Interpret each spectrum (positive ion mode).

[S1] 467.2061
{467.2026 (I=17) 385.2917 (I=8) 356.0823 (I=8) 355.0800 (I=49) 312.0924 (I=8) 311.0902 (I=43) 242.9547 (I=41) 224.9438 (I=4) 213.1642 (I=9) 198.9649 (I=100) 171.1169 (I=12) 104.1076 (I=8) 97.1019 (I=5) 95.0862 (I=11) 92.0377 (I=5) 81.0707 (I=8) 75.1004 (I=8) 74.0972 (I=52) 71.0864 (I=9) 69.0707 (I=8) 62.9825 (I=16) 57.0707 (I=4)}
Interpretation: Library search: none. No formula scored well. Fragments with one fitting formula: 171.1169 C13H15+, 104.1076 C5H14NO+, 95.0862 C7H11+, 81.0707 C6H9+, 74.0972 C4H12N+, 71.0864 C5H11+, 69.0707 C5H9+. Retention 963 s.

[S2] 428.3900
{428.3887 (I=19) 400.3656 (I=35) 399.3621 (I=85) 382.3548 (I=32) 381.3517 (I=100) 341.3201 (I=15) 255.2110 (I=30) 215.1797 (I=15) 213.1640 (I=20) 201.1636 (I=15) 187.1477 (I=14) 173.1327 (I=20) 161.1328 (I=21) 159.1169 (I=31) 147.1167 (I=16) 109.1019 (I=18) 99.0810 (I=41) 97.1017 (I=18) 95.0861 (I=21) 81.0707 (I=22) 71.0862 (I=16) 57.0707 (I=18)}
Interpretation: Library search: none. Tentative formulas, best first: C29H50NO+, score 0.88. The first would be C29H49NO as [M+H]+. If C29H50NO+: assigned ions: 399.3621 C28H47O+, 381.3517 C28H45+, 341.3201 C25H41+, 255.2110 C19H27+, 215.1797 C16H23+, 213.1640 C16H21+, 201.1636 C15H21+, 173.1327 C13H17+, 161.1328 C12H17+, 159.1169 C12H15+, 147.1167 C11H15+, 109.1019 C8H13+, 99.0810 C6H11O+, 97.1017 C7H13+, 95.0861 C7H11+, 81.0707 C6H9+, 71.0862 C5H11+, 57.0707 C4H9+. Retention 982 s.

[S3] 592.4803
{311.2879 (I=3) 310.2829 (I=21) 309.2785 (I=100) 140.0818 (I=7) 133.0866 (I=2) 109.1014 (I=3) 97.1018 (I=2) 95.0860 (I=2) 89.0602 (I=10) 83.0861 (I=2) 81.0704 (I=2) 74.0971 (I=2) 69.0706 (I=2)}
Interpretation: Likely formula C32H62O8 ([M+NH4]+, ion C32H66NO8+). Retention 988 s.

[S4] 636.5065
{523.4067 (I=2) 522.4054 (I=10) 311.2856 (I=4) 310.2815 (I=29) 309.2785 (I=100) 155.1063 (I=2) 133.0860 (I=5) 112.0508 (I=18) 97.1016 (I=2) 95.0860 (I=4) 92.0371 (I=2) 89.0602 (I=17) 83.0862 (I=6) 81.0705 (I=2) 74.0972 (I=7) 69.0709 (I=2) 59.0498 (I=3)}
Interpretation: Likely formula C34H66O9 ([M+NH4]+, ion C34H70NO9+). Retention 973 s.

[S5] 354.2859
{135.0835 (I=4) 131.0886 (I=10) 119.0703 (I=5) [C5H11O3+] 117.0735 (I=10) 107.0528 (I=3) 104.0792 (I=5) 103.0758 (I=100) [C5H11O2+] 101.0967 (I=7) [C6H13O+] 97.1018 (I=4) 95.0860 (I=4) 95.0165 (I=18) 93.0372 (I=15) 89.0602 (I=5) [C4H9O2+] 87.0447 (I=14) [C4H7O2+] 85.1019 (I=3) 83.0861 (I=5) [C6H11+] 79.0217 (I=11) 74.0972 (I=6) 71.0864 (I=9) [C5H11+] 61.0113 (I=3) 59.0500 (I=25) [C3H7O+] 57.0707 (I=8) [C4H9+]}
Interpretation: Likely formula C17H36O6 ([M+NH4]+, ion C17H40NO6+). Likely class: Organooxygen compounds. (p = 0.87). Retention 966 s.
Chance of each structure for C17H36O6 [M+NH4]+: CCCCOCCOCCOCOCCOCCOCCCC (0.42); other (0.58)

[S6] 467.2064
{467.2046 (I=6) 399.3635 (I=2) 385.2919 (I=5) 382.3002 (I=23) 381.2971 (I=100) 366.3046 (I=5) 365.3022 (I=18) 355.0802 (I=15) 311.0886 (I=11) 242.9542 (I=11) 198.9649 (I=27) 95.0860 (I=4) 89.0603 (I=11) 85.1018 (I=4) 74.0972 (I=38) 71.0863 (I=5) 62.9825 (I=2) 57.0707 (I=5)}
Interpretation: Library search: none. No formula scored well. Fragments with one fitting formula: 89.0603 C4H9O2+, 74.0972 C4H12N+, 57.0707 C4H9+. Retention 978 s.

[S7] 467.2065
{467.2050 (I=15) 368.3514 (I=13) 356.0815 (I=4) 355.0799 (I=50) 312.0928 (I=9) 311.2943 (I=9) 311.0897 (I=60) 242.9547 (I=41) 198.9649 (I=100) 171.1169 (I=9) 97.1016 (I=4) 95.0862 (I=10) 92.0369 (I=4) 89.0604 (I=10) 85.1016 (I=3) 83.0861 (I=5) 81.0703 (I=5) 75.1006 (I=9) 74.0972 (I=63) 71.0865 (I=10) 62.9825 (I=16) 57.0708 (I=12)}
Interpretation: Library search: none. No formula scored well. Fragments with one fitting formula: 171.1169 C13H15+, 95.0862 C7H11+, 89.0604 C4H9O2+, 74.0972 C4H12N+, 57.0708 C4H9+. Retention 970 s.

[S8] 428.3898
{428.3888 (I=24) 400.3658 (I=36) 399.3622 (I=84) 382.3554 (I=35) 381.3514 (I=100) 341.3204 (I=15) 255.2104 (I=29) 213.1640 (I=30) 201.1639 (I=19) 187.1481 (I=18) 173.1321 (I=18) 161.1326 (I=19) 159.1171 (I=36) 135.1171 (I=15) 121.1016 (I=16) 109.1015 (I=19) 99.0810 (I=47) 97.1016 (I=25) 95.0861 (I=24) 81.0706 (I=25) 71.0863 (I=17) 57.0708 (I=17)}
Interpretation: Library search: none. Tentative formulas, best first: C29H50NO+, score 0.73. The first would be C29H49NO as [M+H]+. If C29H50NO+: fragment formulas: 399.3622 C28H47O+, 381.3514 C28H45+, 341.3204 C25H41+, 213.1640 C16H21+, 201.1639 C15H21+, 187.1481 C14H19+, 173.1321 C13H17+, 161.1326 C12H17+, 159.1171 C12H15+, 135.1171 C10H15+, 121.1016 C9H13+, 109.1015 C8H13+, 99.0810 C6H11O+, 97.1016 C7H13+, 95.0861 C7H11+, 81.0706 C6H9+, 71.0863 C5H11+, 57.0708 C4H9+. Retention 988 s.

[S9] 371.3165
{369.4271 (I=5) 310.3480 (I=7) 148.0689 (I=6) 147.0653 (I=83) [C6H11O4+] 133.0860 (I=5) 130.0583 (I=8) 129.0549 (I=100) [C6H9O3+] 111.0445 (I=57) [C6H7O2+] 109.1017 (I=6) [C8H13+] 102.0636 (I=5) 101.0602 (I=69) [C5H9O2+] 97.1018 (I=4) 95.0861 (I=6) [C7H11+] 89.0603 (I=13) 85.1018 (I=6) [C6H13+] 83.0497 (I=7) [C5H7O+] 81.0704 (I=5) [C6H9+] 74.0973 (I=10) 71.0863 (I=43) [C5H11+] 69.0706 (I=5) [C5H9+] 57.0708 (I=34) [C4H9+ (piece *CCCC)] 55.0551 (I=5) [C4H7+]}
Interpretation: Likely Di(2-ethylhexyl) adipate, CCCCC(CC)COC(=O)CCCCC(=O)OCC(CC)CCCC (C22H42O4, [M+H]+). (p = 0.88). Retention 973 s.
Chance of each structure for C22H42O4 [M+H]+: Di(2-ethylhexyl) adipate, CCCCC(CC)COC(=O)CCCCC(=O)OCC(CC)CCCC (0.88); other (0.12)

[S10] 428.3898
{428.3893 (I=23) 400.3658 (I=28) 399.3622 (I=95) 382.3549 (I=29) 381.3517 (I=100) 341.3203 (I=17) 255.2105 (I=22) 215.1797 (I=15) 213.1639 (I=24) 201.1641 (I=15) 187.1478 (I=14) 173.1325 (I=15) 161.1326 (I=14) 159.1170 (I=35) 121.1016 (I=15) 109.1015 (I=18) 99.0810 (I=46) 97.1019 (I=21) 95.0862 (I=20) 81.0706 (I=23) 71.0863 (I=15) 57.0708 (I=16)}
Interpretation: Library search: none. Tentative formulas, best first: C29H50NO+, score 0.84. The first would be C29H49NO as [M+H]+. If C29H50NO+: peaks explained: 399.3622 C28H47O+, 381.3517 C28H45+, 341.3203 C25H41+, 215.1797 C16H23+, 213.1639 C16H21+, 201.1641 C15H21+, 187.1478 C14H19+, 173.1325 C13H17+, 161.1326 C12H17+, 159.1170 C12H15+, 121.1016 C9H13+, 109.1015 C8H13+, 99.0810 C6H11O+, 97.1019 C7H13+, 95.0862 C7H11+, 81.0706 C6H9+, 71.0863 C5H11+, 57.0708 C4H9+. Retention 988 s.

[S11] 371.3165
{369.4285 (I=4) 148.0688 (I=6) 147.0653 (I=82) [C6H11O4+] 133.0862 (I=4) 130.0582 (I=7) 129.0549 (I=100) [C6H9O3+] 112.0479 (I=4) 111.0445 (I=53) [C6H7O2+] 109.1014 (I=4) 102.0634 (I=4) 101.0603 (I=75) [C5H9O2+] 97.1017 (I=3) 95.0864 (I=6) [C7H11+] 89.0605 (I=9) 85.1020 (I=5) [C6H13+] 83.0862 (I=3) 83.0498 (I=6) [C5H7O+] 74.0972 (I=13) 71.0864 (I=40) [C5H11+] 69.0707 (I=4) 57.0708 (I=31) [C4H9+ (piece *CCCC)] 55.0551 (I=7) [C4H7+]}
Interpretation: Likely Di(2-ethylhexyl) adipate, CCCCC(CC)COC(=O)CCCCC(=O)OCC(CC)CCCC (C22H42O4, [M+H]+). (p = 0.88). Retention 965 s.
Chance of each structure for C22H42O4 [M+H]+: Di(2-ethylhexyl) adipate, CCCCC(CC)COC(=O)CCCCC(=O)OCC(CC)CCCC (0.88); other (0.12)

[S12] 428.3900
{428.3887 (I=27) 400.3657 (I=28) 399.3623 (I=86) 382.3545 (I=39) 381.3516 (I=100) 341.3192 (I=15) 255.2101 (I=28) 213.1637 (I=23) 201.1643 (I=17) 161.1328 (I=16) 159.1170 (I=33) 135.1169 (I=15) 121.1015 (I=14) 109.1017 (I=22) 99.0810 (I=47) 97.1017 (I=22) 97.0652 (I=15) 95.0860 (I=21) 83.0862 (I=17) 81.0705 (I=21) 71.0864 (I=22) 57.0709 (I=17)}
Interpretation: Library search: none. Tentative formulas, best first: C29H50NO+, score 0.76. The first would be C29H49NO as [M+H]+. If C29H50NO+: fragments: 399.3623 C28H47O+, 381.3516 C28H45+, 213.1637 C16H21+, 201.1643 C15H21+, 161.1328 C12H17+, 159.1170 C12H15+, 135.1169 C10H15+, 121.1015 C9H13+, 109.1017 C8H13+, 99.0810 C6H11O+, 97.1017 C7H13+, 97.0652 C6H9O+, 95.0860 C7H11+, 83.0862 C6H11+, 81.0705 C6H9+, 71.0864 C5H11+, 57.0709 C4H9+. Retention 982 s.

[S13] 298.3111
{298.3104 (I=100) [precursor] 256.2637 (I=6) [C16H34NO+ (C3H6 lost)] 177.1125 (I=2) 135.1169 (I=3) [C10H15+] 133.0860 (I=11) 123.1171 (I=1) [C9H15+] 121.1016 (I=3) [C9H13+] 111.1172 (I=1) 109.1014 (I=3) [C8H13+] 107.0858 (I=3) [C8H11+] 97.1017 (I=3) [C7H13+] 95.0861 (I=5) [C7H11+] 93.0704 (I=1) [C7H9+] 89.0604 (I=27) 87.0447 (I=1) 85.1018 (I=1) [C6H13+] 83.0863 (I=5) [C6H11+] 81.0706 (I=4) [C6H9+] 71.0862 (I=2) [C5H11+] 69.0708 (I=5) [C5H9+] 67.0550 (I=2) [C5H7+] 57.0707 (I=4) [C4H9+]}
Interpretation: Ion formula probably C19H40NO+. (p = 0.51). Retention 982 s.

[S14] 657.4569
{657.4547 (I=100) [precursor] 375.1997 (I=2) [C16H32NaO8+] 107.0861 (I=1) [C8H11+] 92.0371 (I=1) 59.0499 (I=1) [C3H7O+] 57.0707 (I=1) [C4H9+]}
Interpretation: Tentatively CCCCCCCCC=CCCCCCCCC(=O)OCCOCCOCCOCCOCCOCCOCCOCCO or a related isomer (C34H66O10, [M+Na]+). Likely class: Fatty Acyls. Another ion of the same compound would help confirm this. (p = 0.54). Retention 968 s.

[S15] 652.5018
{311.2849 (I=2) 310.2821 (I=22) 309.2787 (I=100) [C20H37O2+] 133.0862 (I=6) 95.0860 (I=3) 89.0604 (I=15) 83.0863 (I=3) 81.0705 (I=2) 69.0707 (I=3)}
Interpretation: Tentatively CCCCCCCCC=CCCCCCCCC(=O)OCCOCCOCCOCCOCCOCCOCCOCCO or a related isomer (C34H66O10, [M+NH4]+). (p = 0.59). Retention 967 s.
Chance of each structure for C34H66O10 [M+NH4]+: CCCCCCCCC=CCCCCCCCC(=O)OCCOCCOCCOCCOCCOCCOCCOCCO (0.59); other (0.41)

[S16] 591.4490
{311.2858 (I=3) 310.2822 (I=25) 309.2787 (I=100) [C20H37O2+] 133.0858 (I=3) 109.1017 (I=2) 97.1018 (I=4) 95.0861 (I=5) [C7H11+] 89.0603 (I=13) 83.0862 (I=5) [C6H11+] 81.0705 (I=5) [C6H9+] 69.0707 (I=5) [C5H9+] 67.0550 (I=2) 55.0552 (I=2)}
Interpretation: Ion formula probably C32H63O9+. (p = 0.75). Retention 973 s.

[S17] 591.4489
{311.2849 (I=2) 310.2822 (I=24) 309.2788 (I=100) [C20H37O2+] 179.0641 (I=2) 133.0862 (I=3) 121.1013 (I=2) 109.1015 (I=2) 97.1017 (I=5) [C7H13+] 95.0863 (I=5) [C7H11+] 89.0603 (I=12) 83.0861 (I=5) [C6H11+] 81.0706 (I=4) 69.0708 (I=6) [C5H9+] 57.0708 (I=2) 55.0551 (I=2)}
Interpretation: Ion formula probably C32H63O9+. (p = 0.75). Retention 968 s.

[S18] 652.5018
{311.2861 (I=3) 310.2820 (I=25) 309.2787 (I=100) [C20H37O2+] 133.0862 (I=5) 97.1018 (I=3) 95.0862 (I=3) 89.0604 (I=16) 83.0861 (I=3) 81.0706 (I=2) 69.0706 (I=3)}
Interpretation: Tentatively CCCCCCCCC=CCCCCCCCC(=O)OCCOCCOCCOCCOCCOCCOCCOCCO or a related isomer (C34H66O10, [M+NH4]+). (p = 0.59). Retention 967 s.
Chance of each structure for C34H66O10 [M+NH4]+: CCCCCCCCC=CCCCCCCCC(=O)OCCOCCOCCOCCOCCOCCOCCOCCO (0.59); other (0.41)

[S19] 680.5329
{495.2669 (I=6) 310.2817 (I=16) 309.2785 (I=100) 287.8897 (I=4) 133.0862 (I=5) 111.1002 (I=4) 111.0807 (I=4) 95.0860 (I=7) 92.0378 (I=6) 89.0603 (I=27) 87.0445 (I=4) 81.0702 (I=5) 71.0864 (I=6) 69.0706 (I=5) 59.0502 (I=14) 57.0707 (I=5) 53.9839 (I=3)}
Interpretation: Likely formula C36H70O10 ([M+NH4]+, ion C36H74NO10+). Retention 968 s.

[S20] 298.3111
{298.3105 (I=100) [precursor] 256.2637 (I=2) [C16H34NO+ (C3H6 lost)] 135.1171 (I=1) [C10H15+] 133.0863 (I=5) 123.1173 (I=1) [C9H15+] 121.1014 (I=1) [C9H13+] 116.1077 (I=2) [C6H14NO+] 109.1016 (I=2) [C8H13+] 107.0859 (I=1) [C8H11+] 97.1018 (I=1) [C7H13+] 95.0862 (I=3) [C7H11+] 93.0705 (I=1) [C7H9+] 89.0604 (I=10) 87.0447 (I=1) 85.1017 (I=1) [C6H13+] 83.0862 (I=1) [C6H11+] 81.0705 (I=2) [C6H9+] 71.0865 (I=1) [C5H11+] 69.0707 (I=2) [C5H9+] 67.0551 (I=1) [C5H7+] 57.0708 (I=2) [C4H9+]}
Interpretation: Ion formula probably C19H40NO+. (p = 0.51). Retention 967 s.

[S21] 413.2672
{411.3075 (I=100) 239.1793 (I=39) [C18H23+] 161.1327 (I=24) [C12H17+] 159.1168 (I=29) [C12H15+] 157.1015 (I=22) [C12H13+] 147.1165 (I=22) [C11H15+] 145.1012 (I=27) [C11H13+] 123.1168 (I=22) [C9H15+] 121.1013 (I=24) [C9H13+] 119.0857 (I=35) [C9H11+] 109.1016 (I=49) [C8H13+] 107.0861 (I=23) [C8H11+] 105.0703 (I=28) [C8H9+] 97.1012 (I=18) [C7H13+] 95.0862 (I=72) [C7H11+] 89.0602 (I=31) 83.0863 (I=40) [C6H11+] 81.0707 (I=40) [C6H9+] 74.0973 (I=35) 71.0863 (I=45) [C5H11+] 69.0706 (I=41) [C5H9+] 57.0708 (I=51) [C4H9+]}
Interpretation: Ion formula probably C24H38NaO4+. This scan alone may not settle the call. (p = 0.81). Retention 972 s.

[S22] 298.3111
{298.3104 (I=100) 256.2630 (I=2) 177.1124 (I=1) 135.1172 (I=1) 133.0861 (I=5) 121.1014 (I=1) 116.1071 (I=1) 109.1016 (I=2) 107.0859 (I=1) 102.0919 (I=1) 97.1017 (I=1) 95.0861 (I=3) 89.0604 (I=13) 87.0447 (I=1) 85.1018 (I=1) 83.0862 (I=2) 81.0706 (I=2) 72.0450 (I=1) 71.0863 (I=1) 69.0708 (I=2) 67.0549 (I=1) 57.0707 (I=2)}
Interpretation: Ion formula probably C19H40NO+. Retention 975 s.

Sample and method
Species: Theonella swinhoei
Mass spectrometer: Q Exactive
Material: whole sponge
Strain: yellow chemotype
Study: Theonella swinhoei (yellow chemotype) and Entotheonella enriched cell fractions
